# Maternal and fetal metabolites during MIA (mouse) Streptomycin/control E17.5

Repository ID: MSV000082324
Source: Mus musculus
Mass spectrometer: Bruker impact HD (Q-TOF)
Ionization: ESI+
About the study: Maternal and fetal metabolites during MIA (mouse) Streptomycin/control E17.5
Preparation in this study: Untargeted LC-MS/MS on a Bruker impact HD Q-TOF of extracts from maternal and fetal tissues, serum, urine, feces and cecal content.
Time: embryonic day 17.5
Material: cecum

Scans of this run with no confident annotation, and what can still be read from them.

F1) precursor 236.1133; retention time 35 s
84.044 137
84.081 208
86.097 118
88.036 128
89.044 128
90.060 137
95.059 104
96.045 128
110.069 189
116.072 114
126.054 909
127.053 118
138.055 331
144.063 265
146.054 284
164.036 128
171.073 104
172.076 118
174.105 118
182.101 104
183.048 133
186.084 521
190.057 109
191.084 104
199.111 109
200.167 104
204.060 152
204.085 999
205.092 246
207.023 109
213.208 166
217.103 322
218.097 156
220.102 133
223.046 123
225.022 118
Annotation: Small ions: 84.081 C5H10N+, 84.044 C4H6NO+. No confident formula. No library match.

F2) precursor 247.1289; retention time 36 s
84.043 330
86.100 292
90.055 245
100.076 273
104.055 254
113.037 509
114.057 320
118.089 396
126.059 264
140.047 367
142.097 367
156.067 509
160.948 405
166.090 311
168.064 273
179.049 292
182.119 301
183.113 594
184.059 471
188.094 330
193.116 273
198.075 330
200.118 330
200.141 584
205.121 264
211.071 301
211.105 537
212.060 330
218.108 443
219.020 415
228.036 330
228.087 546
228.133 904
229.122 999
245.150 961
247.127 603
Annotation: Precursor loses CH2O2 + H2O to 183.113. Composition C10H19N2O5+; not identified further. This scan alone may not settle the call.

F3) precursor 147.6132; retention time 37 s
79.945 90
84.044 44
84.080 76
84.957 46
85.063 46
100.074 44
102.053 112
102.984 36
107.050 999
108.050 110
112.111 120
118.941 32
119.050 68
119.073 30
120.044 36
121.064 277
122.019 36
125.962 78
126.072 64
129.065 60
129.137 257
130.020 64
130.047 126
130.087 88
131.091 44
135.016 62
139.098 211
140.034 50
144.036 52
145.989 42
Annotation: No confident formula. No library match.

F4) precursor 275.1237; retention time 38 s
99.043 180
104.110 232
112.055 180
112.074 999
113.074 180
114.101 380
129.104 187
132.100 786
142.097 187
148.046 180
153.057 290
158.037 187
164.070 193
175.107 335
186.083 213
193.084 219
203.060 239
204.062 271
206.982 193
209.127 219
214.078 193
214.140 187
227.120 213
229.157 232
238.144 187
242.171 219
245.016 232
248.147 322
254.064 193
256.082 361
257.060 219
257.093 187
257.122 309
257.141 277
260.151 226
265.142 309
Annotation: Precursor loses CH4S to 227.120. Small ions: 142.097 C6H12N3O+. No confident formula. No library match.

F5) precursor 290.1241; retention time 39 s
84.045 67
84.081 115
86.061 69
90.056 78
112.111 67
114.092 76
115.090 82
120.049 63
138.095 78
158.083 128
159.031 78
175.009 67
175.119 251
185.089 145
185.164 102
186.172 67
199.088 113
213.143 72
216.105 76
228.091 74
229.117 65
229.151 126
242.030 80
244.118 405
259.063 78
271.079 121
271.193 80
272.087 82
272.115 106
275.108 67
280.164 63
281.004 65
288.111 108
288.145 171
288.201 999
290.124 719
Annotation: Precursor loses H2O to 272.115, CH2O2 to 244.118, C5H8O4 to 158.083. Small ions: 84.081 C5H10N+. No confident formula. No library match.

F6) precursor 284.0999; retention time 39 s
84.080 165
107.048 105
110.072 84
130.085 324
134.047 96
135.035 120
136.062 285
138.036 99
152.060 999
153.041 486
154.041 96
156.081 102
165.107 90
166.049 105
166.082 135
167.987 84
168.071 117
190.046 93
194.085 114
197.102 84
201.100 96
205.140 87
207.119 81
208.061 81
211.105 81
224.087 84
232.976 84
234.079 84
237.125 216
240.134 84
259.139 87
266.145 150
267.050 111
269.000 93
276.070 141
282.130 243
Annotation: Ion formula probably C10H14N5O5+. This scan alone may not settle the call.

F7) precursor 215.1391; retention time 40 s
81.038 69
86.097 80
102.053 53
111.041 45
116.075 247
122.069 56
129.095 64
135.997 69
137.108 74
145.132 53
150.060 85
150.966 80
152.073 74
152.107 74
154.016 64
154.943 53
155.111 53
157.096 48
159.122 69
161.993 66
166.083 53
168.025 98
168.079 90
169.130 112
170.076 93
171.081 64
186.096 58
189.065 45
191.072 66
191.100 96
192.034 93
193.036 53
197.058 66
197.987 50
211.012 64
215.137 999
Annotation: Precursor loses C5H7NO3 to 86.097. Small ions: 152.107 C9H14NO+, 86.097 C5H12N+. No confident formula. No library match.

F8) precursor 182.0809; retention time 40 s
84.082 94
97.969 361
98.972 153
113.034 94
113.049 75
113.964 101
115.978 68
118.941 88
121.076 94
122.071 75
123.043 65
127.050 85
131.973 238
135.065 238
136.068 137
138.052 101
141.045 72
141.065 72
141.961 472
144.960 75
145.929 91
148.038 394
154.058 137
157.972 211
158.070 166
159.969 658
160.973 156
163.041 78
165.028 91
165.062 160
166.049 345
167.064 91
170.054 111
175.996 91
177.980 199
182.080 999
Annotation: Ion formula probably C9H12NO3+. Much of the strong signal is not assigned to this ion.

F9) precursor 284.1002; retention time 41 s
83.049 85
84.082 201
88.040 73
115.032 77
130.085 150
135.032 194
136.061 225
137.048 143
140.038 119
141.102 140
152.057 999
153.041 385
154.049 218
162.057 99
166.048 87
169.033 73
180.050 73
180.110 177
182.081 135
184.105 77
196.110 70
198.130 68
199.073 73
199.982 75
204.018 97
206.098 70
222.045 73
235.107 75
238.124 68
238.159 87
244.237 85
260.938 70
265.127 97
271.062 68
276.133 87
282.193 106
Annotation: Composition C10H14N5O5+; not identified further. This scan alone may not settle the call. Estimated probability 0.92.
Possible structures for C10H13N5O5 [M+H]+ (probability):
Guanosine, Nc1nc2c(ncn2C2OC(CO)C(O)C2O)c(=O)[nH]1, p=0.24
Crotonoside, Nc1nc(O)nc2c1ncn2C1OC(CO)C(O)C1O, p=0.07
7-beta-Ribofuranosylguanine, Nc1nc2ncn(C3OC(CO)C(O)C3O)c2c(=O)[nH]1, p=0.03
other, p=0.66

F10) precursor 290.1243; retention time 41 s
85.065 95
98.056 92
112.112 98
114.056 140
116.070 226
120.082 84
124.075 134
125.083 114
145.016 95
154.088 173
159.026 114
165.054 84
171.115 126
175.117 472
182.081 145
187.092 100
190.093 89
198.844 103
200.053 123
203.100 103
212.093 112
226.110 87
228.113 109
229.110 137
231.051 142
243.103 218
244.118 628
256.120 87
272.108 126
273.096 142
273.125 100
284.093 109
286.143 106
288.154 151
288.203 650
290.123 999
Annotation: Precursor loses C3H9N to 231.051, CH2O2 + H2O to 226.110. Small ions: 116.070 C5H10NO2+, 112.112 C7H14N+, 85.065 C5H9O+. No confident formula. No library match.

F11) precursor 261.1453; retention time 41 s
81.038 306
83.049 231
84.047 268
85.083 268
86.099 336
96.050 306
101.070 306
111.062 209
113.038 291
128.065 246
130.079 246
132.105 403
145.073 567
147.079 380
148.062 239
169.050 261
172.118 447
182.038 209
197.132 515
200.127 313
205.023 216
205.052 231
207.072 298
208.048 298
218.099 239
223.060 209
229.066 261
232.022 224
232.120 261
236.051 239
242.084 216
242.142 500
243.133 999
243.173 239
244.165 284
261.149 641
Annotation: Small ions: 148.062 C6H6N5+, 83.049 C5H7O+. No confident formula. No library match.

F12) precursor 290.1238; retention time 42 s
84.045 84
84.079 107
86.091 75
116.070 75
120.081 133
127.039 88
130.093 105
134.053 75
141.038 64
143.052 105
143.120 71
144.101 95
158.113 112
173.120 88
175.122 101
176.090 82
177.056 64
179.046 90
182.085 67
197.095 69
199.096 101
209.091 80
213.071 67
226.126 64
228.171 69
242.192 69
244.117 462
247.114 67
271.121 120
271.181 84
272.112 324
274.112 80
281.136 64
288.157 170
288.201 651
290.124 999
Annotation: Precursor loses CH2O2 to 244.117. Small ions: 127.039 C6H7O3+, 120.081 C8H10N+, 116.070 C5H10NO2+. No confident formula. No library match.

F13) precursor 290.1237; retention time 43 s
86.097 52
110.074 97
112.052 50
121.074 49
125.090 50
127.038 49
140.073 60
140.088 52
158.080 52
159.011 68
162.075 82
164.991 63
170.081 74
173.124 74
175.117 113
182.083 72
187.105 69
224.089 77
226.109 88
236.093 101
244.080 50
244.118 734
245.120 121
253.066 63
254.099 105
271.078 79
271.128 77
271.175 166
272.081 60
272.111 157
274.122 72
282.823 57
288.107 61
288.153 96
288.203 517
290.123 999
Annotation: Precursor loses CH2O2 to 244.118, 3 H2O to 236.093. Small ions: 170.081 C8H12NO3+, 86.097 C5H12N+. No confident formula. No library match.

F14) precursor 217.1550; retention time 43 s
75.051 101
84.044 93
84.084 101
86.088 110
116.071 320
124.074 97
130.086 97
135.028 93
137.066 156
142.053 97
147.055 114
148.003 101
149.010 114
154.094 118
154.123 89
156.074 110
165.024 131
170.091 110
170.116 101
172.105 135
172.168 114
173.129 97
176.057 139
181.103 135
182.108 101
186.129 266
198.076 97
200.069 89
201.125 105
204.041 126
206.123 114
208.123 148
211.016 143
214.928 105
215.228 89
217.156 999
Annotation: Small ions: 173.129 C8H17N2O2+, 116.071 C5H10NO2+, 84.044 C4H6NO+. No confident formula. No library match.

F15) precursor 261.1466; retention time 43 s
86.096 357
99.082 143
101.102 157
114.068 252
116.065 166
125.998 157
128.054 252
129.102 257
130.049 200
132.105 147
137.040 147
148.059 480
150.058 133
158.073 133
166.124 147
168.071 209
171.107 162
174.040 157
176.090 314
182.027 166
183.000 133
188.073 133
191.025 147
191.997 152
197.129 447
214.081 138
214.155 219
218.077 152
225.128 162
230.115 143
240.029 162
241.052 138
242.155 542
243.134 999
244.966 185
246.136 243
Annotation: Precursor loses C5H7NO3 to 132.105. Small ions: 129.102 C6H13N2O+, 86.096 C5H12N+. No confident formula. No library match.

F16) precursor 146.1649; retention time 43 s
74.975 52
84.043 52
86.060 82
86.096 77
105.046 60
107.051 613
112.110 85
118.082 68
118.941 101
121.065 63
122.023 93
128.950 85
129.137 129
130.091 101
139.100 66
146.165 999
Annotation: Precursor loses NH3 to 129.137. Composition C7H20N3+; not identified further.
